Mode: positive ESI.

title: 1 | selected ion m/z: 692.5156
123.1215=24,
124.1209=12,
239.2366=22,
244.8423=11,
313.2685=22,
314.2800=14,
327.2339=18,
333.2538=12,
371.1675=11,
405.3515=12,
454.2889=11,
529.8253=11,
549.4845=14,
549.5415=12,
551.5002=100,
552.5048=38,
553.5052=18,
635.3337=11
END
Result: Best ion formula, uncertain: C37H75NO8P+. Likely class: Glycerophospholipids. Confidence 0.69. Retention 190 s.
Assigned peaks: m/z 551.5002 C35H67O4+; m/z 454.2889 C21H45NO7P+; m/z 405.3515 C23H50O3P+; m/z 333.2538 C18H38O3P+; m/z 327.2339 C22H31O2+; m/z 239.2366 C16H31O+

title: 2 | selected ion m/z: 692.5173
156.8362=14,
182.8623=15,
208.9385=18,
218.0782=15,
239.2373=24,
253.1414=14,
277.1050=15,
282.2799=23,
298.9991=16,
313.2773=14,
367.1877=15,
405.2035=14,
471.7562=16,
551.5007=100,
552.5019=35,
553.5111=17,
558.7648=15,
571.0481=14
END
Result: Best ion formula, uncertain: C37H75NO8P+. Confidence 0.55. Retention 380 s.
Assigned peaks: m/z 551.5007 C35H67O4+; m/z 282.2799 C18H36NO+; m/z 253.1414 C14H21O4+; m/z 239.2373 C16H31O+; m/z 218.0782 C5H17NO6P+

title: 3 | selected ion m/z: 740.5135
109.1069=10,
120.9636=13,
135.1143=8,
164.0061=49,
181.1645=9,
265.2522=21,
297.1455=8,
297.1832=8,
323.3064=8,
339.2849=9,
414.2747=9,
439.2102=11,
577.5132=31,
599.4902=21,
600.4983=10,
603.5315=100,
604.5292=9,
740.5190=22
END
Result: Best ion formula, uncertain: C39H76NNaO8P+. This ion alone may not settle the call. Confidence 0.52. Retention 413 s.

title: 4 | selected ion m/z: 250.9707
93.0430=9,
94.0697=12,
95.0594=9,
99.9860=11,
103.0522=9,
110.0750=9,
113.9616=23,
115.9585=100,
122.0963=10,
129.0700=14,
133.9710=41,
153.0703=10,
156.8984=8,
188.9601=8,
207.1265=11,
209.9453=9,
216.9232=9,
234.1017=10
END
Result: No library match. Ranked ion formulas (unconfirmed): C7H8ClN2O2S2+ 0.32. Retention 751 s.

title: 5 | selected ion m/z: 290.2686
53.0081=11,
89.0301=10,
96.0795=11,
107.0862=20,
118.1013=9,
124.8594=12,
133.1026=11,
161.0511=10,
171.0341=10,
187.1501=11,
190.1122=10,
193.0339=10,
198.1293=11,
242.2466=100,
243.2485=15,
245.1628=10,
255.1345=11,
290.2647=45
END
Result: Best ion formula, uncertain: C16H36NO3+. Confidence 0.69. Retention 841 s.
Assigned peaks: m/z 242.2466 C15H32NO+; m/z 133.1026 C10H13+; m/z 107.0862 C8H11+; m/z 96.0795 C6H10N+

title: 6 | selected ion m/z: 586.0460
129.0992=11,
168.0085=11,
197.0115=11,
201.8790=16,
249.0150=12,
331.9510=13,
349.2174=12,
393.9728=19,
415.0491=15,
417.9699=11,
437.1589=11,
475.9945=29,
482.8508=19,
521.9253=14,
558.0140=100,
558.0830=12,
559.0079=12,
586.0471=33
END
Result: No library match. Formula: undetermined. Precursor loses C2H4 to 558.0140. Retention 1015 s.

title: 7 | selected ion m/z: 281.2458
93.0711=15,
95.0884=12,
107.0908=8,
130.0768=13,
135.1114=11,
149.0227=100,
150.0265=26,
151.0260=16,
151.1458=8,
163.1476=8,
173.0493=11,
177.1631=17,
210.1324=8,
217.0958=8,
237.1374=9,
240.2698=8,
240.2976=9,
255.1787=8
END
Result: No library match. Formula: undetermined. Small ions: 93.0711 C7H9+. Retention 1120 s.

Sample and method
MS platform: maXis
This injection: run type: blank
Dataset: Cave Bacteria Metabolic Profiling
